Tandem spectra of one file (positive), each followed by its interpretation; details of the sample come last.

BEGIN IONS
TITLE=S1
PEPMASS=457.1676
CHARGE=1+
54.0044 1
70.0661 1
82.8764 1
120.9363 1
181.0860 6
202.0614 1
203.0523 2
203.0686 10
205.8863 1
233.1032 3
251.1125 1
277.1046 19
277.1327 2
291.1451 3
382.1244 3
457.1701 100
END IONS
Mass differences fit C6H12O6 to 277.1046. It comes off at 211 s.

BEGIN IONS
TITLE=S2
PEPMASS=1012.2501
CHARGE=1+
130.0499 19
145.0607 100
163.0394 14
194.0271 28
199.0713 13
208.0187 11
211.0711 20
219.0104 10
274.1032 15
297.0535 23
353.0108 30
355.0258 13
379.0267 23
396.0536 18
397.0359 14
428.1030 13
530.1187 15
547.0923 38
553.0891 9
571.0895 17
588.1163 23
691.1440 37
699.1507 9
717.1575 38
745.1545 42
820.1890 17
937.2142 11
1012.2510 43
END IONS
Small ions: 145.0607 C5H9N2O3+, 130.0499 C5H8NO3+. It comes off at 223 s.

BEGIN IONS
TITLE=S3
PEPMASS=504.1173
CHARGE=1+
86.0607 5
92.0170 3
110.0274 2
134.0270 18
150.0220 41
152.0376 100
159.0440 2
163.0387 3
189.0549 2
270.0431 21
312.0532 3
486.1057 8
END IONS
Small ions: 86.0607 C4H8NO+. Candidate ion formulas, none certain: C20H26NO12S+ 0.36. It comes off at 213 s.

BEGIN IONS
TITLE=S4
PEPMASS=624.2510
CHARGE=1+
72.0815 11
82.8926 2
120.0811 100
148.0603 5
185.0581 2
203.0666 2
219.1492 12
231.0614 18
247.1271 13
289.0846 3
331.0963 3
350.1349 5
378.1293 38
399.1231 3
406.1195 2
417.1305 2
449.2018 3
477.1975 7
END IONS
Small ions: 120.0811 C8H10N+. Commonly read as 120.0811 (phenylalanine immonium), though other structures fit. It comes off at 223 s.

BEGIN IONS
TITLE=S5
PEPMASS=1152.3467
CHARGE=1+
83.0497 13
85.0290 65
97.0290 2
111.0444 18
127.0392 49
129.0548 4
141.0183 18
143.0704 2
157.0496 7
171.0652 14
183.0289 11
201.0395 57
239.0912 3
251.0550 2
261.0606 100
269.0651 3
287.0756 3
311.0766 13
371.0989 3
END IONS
Small ions: 171.0652 C8H11O4+, 157.0496 C7H9O4+, 141.0183 C6H5O4+, 127.0392 C6H7O3+, 111.0444 C6H7O2+, 85.0290 C4H5O2+, 83.0497 C5H7O+. It comes off at 219 s.

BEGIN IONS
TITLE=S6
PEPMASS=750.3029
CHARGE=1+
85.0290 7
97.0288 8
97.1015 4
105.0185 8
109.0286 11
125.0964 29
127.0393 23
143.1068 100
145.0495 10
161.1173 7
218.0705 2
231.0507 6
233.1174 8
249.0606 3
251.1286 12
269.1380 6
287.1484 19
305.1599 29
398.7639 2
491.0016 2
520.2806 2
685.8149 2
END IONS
Candidate ion formulas, none certain: C29H52NO21+ 0.83. Assuming C29H52NO21+: fragments: 305.1599 C14H25O7+, 287.1484 C14H23O6+, 269.1380 C14H21O5+, 251.1286 C14H19O4+, 233.1174 C14H17O3+, 231.0507 C9H11O7+, 161.1173 C8H17O3+, 145.0495 C6H9O4+, 143.1068 C8H15O2+, 127.0393 C6H7O3+, 125.0964 C8H13O+, 109.0286 C6H5O2+, 105.0185 C3H5O4+, 97.1015 C7H13+, 97.0288 C5H5O2+, 85.0290 C4H5O2+. It comes off at 215 s.

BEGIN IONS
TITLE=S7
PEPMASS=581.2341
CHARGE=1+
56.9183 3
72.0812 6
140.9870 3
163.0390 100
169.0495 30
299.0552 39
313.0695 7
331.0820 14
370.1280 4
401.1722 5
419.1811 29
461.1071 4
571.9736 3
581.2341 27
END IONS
Best ion formula, uncertain: C27H37N2O12+. Another ion of the same compound would help confirm this. Confidence 0.52. It comes off at 217 s.
Peak assignments: 72.0812 C4H10N+; 163.0390 C9H7O3+; 169.0495 C8H9O4+; 299.0552 C16H11O6+; 331.0820 C17H15O7+; 401.1722 C21H25N2O6+; 419.1811 C21H27N2O7+; 581.2341 C27H37N2O12+ (precursor)

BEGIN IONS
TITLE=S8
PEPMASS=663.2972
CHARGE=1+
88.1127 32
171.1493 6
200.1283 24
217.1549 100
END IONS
Composition C32H48NaO13+; not identified further. Another ion of the same compound would help confirm this. It comes off at 222 s.

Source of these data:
Organism listed for the study: Viridiplantae
Mass spectrometer: Orbitrap Fusion
Setting: botanical garden, adult live plants
Data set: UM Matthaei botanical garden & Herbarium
